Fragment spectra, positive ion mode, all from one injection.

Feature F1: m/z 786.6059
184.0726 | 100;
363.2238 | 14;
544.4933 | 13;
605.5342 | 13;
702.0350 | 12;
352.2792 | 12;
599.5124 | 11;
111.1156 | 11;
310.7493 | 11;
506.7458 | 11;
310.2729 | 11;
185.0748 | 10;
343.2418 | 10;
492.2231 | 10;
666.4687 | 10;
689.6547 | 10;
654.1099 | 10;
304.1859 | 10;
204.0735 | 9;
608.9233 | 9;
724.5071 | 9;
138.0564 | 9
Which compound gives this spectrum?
Ion formula C44H85NO8P+; adduct and structure open. A better scan would help confirm this. Confidence 0.91. Observed at 7.1 min.
Annotated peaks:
m/z 111.1156 C8H15+
m/z 184.0726 C5H15NO4P+
m/z 310.2729 C19H36NO2+
m/z 544.4933 C32H66NO5+

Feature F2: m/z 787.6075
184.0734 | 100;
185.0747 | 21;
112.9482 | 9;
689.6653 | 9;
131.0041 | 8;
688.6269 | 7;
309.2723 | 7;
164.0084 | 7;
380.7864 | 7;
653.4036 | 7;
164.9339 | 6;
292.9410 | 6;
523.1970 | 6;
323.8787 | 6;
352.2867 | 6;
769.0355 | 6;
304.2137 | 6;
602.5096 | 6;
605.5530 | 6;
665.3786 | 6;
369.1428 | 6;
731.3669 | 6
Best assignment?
Best ion formula, uncertain: C44H85NO8P+. The selected precursor is its M+1 isotope peak. Confidence 0.71. Observed at 7.2 min.

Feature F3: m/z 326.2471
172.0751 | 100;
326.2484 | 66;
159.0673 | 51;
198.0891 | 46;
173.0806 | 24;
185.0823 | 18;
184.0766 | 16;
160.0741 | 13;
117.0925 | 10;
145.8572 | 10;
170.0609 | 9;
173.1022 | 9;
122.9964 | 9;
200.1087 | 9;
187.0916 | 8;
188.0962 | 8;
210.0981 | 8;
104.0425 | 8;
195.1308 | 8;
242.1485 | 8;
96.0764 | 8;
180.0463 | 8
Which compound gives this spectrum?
Ion C22H32NO+, likely [M+H]+ of C22H31NO; structure open. Class: Quinolines and derivatives. Confidence 0.76. Observed at 7.3 min.
Annotated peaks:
m/z 170.0609 C11H8NO+
m/z 172.0751 C11H10NO+
m/z 184.0766 C12H10NO+
m/z 200.1087 C13H14NO+
m/z 326.2484 C22H32NO+ (precursor)
Structure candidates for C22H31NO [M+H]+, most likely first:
3-[(E)-dodec-1-enyl]-2-methyl-1H-quinolin-4-one, CCCCCCCCCCC=Cc1c(C)[nH]c2ccccc2c1=O (0.10)
2-[(Z)-dodec-5-enyl]-1-methylquinolin-4-one, CCCCCCC=CCCCCc1cc(=O)c2ccccc2n1C (0.04)
something else (0.86)

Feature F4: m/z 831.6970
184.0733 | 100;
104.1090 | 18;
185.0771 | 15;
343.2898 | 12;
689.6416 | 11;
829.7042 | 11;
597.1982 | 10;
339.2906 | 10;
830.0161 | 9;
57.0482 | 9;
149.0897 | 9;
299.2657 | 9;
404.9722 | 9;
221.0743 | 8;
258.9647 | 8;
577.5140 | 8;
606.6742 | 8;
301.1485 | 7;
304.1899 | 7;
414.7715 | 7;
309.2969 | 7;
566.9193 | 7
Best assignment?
Best ion formula, uncertain: C47H96N2O7P+. Confidence 0.74. Observed at 7.4 min.
Annotated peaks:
m/z 184.0733 C5H15NO4P+
m/z 304.1899 C18H26NO3+

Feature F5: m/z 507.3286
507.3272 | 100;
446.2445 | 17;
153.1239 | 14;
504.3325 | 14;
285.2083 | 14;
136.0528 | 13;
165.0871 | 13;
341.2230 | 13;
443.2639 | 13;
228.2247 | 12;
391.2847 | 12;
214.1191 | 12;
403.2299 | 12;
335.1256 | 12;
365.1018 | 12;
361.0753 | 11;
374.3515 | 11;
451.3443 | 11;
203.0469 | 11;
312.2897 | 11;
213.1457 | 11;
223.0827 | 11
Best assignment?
Best ion formula, uncertain: C27H48NaO7+. Another ion of the same compound would help confirm this. Observed at 7.5 min.

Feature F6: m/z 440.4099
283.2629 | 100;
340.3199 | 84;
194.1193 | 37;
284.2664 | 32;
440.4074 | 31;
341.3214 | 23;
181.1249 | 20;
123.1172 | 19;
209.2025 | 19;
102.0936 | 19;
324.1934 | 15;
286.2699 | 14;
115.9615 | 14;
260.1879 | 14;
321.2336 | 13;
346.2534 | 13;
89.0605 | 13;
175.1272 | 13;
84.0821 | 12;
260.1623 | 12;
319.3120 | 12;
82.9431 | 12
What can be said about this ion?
Best ion formula, uncertain: C27H54NO3+. Observed at 7.8 min.

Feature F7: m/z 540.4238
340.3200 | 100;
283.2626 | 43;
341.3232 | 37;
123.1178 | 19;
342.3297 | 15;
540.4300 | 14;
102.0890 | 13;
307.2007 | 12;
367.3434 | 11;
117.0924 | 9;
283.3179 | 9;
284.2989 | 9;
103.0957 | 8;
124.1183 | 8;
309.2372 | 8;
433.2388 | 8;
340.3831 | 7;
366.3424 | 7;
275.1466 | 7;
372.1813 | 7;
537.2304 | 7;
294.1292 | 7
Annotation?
Best ion formula, uncertain: C31H58NO6+. Confidence 0.54. Observed at 7.8 min.
Annotated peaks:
m/z 117.0924 C6H13O2+
m/z 123.1178 C9H15+
m/z 275.1466 C13H23O6+
m/z 283.2626 C18H35O2+
m/z 340.3200 C21H42NO2+
m/z 540.4300 C31H58NO6+ (precursor)

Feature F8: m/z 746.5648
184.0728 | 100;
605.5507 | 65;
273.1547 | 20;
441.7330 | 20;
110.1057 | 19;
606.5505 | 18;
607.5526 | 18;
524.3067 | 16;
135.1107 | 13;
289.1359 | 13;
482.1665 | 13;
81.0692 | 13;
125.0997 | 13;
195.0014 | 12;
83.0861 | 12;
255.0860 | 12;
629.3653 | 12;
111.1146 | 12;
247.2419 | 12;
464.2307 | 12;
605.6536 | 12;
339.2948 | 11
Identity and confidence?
Best ion formula, uncertain: C41H81NO8P+. Class: Glycerophospholipids. Confidence 0.76. Observed at 8.0 min.
Annotated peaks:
m/z 81.0692 C6H9+
m/z 83.0861 C6H11+
m/z 184.0728 C5H15NO4P+
m/z 247.2419 C18H31+
m/z 605.5507 C39H73O4+

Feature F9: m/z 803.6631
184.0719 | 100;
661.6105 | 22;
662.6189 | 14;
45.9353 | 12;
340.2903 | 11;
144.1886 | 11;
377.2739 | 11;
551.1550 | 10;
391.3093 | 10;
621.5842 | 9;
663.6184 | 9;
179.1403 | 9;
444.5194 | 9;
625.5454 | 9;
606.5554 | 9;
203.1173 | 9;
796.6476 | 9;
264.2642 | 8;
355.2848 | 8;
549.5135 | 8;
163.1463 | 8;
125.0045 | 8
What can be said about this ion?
Probably SM 40:1;O3, C45H91N2O7P, as [M+H]+. Confidence 0.74. Observed at 8.0 min.
Annotated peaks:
m/z 179.1403 C7H19N2O3+
m/z 184.0719 C5H15NO4P+
m/z 203.1173 C12H15N2O+
m/z 606.5554 C35H77NO4P+
m/z 662.6189 C39H85NO4P+

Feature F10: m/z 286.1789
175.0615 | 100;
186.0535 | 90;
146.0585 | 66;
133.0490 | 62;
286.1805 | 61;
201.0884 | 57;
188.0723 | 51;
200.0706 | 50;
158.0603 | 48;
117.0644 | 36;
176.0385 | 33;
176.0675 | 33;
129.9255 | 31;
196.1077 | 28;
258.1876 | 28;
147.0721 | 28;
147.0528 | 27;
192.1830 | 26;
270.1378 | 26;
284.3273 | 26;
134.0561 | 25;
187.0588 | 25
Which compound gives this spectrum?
Best ion formula, uncertain: C18H24NO2+. Much of the strong signal is not assigned to this ion. Observed at 8.1 min.

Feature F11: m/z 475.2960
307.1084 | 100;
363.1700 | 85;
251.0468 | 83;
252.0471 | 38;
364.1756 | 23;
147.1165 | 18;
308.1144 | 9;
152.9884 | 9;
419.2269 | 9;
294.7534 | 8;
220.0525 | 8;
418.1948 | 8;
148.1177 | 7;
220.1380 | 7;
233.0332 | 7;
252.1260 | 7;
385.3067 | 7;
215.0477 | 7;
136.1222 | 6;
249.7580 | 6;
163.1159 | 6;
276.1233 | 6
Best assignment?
[M+H]+ of C28H43O4P; best candidate, uncertain: bis(2,4-ditert-butylphenyl) hydrogen phosphate, CC(C)(C)c1ccc(OP(=O)(O)Oc2ccc(C(C)(C)C)cc2C(C)(C)C)c(C(C)(C)C)c1. Confidence 0.64. Observed at 8.2 min.
Annotated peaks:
m/z 147.1165 C11H15+
m/z 251.0468 C12H12O4P+
m/z 307.1084 C16H20O4P+
m/z 363.1700 C20H28O4P+
Structure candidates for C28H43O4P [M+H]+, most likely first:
bis(2,4-ditert-butylphenyl) hydrogen phosphate, CC(C)(C)c1ccc(OP(=O)(O)Oc2ccc(C(C)(C)C)cc2C(C)(C)C)c(C(C)(C)C)c1 (0.64)
something else (0.36)

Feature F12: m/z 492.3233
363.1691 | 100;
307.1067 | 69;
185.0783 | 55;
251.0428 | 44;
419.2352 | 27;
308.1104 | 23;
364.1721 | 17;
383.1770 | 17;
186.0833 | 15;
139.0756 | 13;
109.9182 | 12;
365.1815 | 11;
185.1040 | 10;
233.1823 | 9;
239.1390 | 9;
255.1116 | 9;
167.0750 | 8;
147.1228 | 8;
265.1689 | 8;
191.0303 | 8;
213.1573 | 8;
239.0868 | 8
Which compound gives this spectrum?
Best ion formula, uncertain: C30H42N3O3+. A better scan would help confirm this. Confidence 0.75. Observed at 8.3 min.
Annotated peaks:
m/z 139.0756 C8H11O2+
m/z 239.0868 C19H11+
m/z 239.1390 C12H19N2O3+
m/z 255.1116 C15H15N2O2+
m/z 265.1689 C18H21N2+
m/z 307.1067 C18H15N2O3+
m/z 363.1691 C22H23N2O3+
m/z 419.2352 C26H31N2O3+

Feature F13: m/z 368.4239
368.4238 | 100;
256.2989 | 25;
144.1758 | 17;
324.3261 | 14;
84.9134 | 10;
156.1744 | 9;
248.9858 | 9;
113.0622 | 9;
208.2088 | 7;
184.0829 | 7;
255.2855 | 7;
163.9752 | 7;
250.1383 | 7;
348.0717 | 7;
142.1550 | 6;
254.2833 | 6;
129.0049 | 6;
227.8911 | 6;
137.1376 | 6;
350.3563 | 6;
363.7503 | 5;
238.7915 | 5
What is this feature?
Ion C25H54N+, likely [M]+ of C25H54N; structure open. Observed at 8.3 min.

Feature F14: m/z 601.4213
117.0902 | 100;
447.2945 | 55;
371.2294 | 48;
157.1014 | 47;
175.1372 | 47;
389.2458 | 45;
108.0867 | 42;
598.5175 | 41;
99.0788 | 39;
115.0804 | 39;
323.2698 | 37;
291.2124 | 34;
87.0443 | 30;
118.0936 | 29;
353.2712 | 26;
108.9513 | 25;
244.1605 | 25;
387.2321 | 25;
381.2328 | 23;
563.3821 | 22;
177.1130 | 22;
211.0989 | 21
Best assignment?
Low-mass fragments fit 157.1014 C12H13+, 87.0443 C4H7O2+. Observed at 8.4 min.

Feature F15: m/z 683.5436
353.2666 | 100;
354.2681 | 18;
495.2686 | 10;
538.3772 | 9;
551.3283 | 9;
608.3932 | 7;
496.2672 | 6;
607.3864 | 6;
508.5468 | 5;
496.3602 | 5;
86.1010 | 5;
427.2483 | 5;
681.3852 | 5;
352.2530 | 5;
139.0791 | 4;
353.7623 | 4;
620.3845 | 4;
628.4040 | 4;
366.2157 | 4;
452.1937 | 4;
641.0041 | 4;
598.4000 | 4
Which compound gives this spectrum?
Ion formula C38H76NaO8+; adduct and structure open. A better scan would help confirm this. Confidence 0.96. Observed at 8.4 min.

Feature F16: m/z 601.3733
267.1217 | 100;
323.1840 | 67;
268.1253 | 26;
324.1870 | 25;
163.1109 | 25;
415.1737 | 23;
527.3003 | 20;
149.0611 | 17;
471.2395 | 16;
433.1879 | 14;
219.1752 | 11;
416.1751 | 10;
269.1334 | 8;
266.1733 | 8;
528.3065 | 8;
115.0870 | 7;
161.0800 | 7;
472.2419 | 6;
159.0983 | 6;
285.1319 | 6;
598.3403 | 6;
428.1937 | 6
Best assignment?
Ion C35H53O8+, likely [M+H]+ of C35H52O8; structure open. Confidence 0.77. Observed at 8.5 min.
Annotated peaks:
m/z 149.0611 C9H9O2+
m/z 161.0800 C7H13O4+
m/z 163.1109 C11H15O+
m/z 219.1752 C15H23O+
m/z 267.1217 C14H19O5+
m/z 269.1334 C21H17+
m/z 285.1319 C14H21O6+
m/z 323.1840 C18H27O5+
m/z 415.1737 C23H27O7+
m/z 433.1879 C23H29O8+
m/z 471.2395 C27H35O7+
m/z 527.3003 C31H43O7+
Structure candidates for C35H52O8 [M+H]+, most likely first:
CC(C)(C)c1cc(CCC(=O)OCC(CO)(CO)COC(=O)CCc2cc(C(C)(C)C)c(O)c(C(C)(C)C)c2)ccc1O (in silico) (0.12)
something else (0.88)

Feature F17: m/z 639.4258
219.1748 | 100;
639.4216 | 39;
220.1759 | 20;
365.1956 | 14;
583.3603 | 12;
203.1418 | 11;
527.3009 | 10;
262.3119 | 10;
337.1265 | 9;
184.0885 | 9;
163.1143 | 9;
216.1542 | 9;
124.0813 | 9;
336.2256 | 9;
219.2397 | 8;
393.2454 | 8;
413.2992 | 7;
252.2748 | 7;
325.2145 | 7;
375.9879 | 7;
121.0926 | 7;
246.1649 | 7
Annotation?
Best ion formula, uncertain: C39H59O7+. Confidence 0.57. Observed at 8.5 min.
Annotated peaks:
m/z 203.1418 C14H19O+
m/z 219.1748 C15H23O+
m/z 325.2145 C22H29O2+
m/z 337.1265 C17H21O7+
m/z 365.1956 C20H29O6+
m/z 393.2454 C26H33O3+
m/z 527.3009 C31H43O7+
m/z 583.3603 C35H51O7+
m/z 639.4216 C39H59O7+ (precursor)

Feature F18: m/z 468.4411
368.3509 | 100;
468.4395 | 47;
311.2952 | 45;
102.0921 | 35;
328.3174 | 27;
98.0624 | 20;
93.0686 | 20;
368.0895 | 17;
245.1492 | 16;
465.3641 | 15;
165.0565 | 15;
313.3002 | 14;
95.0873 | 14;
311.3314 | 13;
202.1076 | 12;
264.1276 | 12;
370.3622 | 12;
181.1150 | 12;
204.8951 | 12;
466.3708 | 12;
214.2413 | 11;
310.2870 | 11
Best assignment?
Best ion formula, uncertain: C29H58NO3+. Observed at 8.5 min.

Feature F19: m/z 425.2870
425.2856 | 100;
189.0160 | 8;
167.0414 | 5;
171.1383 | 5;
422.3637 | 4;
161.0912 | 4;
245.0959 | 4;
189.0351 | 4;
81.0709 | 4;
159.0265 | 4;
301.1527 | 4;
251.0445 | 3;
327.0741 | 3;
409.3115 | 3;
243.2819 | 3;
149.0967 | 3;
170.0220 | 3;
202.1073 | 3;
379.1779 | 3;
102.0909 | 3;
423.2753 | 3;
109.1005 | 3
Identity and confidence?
Best ion formula, uncertain: C22H42NaO6+. Another ion of the same compound would help confirm this. Observed at 8.6 min.

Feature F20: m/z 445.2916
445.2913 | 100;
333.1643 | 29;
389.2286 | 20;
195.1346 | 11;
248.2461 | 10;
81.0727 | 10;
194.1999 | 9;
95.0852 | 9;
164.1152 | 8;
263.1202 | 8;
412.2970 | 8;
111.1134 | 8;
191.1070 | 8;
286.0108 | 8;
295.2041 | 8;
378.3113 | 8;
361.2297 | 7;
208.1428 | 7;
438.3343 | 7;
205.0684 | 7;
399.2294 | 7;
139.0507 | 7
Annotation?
Best ion formula, uncertain: C25H42NaO5+. Another ion of the same compound would help confirm this. Observed at 9.0 min.

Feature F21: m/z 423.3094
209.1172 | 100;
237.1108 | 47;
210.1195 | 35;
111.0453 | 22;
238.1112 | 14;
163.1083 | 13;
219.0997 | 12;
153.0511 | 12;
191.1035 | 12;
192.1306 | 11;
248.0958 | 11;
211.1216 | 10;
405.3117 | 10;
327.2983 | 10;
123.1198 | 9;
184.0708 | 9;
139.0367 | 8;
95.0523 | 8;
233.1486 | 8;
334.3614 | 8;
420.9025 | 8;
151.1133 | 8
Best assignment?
Best ion formula, uncertain: C25H43O5+. A better scan would help confirm this. Confidence 0.79. Observed at 9.0 min.
Annotated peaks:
m/z 111.0453 C6H7O2+
m/z 209.1172 C12H17O3+
m/z 237.1108 C13H17O4+

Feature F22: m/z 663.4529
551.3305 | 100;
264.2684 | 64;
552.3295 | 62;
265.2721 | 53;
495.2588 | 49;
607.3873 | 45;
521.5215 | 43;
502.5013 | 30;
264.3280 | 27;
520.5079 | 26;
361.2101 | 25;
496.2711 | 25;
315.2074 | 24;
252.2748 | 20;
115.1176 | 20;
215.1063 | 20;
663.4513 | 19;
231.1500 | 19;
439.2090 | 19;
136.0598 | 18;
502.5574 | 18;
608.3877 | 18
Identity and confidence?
Ion formula C42H64O4P+; adduct and structure open. A better scan would help confirm this. Much of the strong signal is not assigned to this ion. Observed at 9.0 min.

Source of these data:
Study organism: Homo sapiens
Acquired on: maXis
Preparation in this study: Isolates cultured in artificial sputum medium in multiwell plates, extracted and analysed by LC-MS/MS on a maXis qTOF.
Medium: artificial sputum medium
Material: culture
Project: CF Strains ASM Media
MassIVE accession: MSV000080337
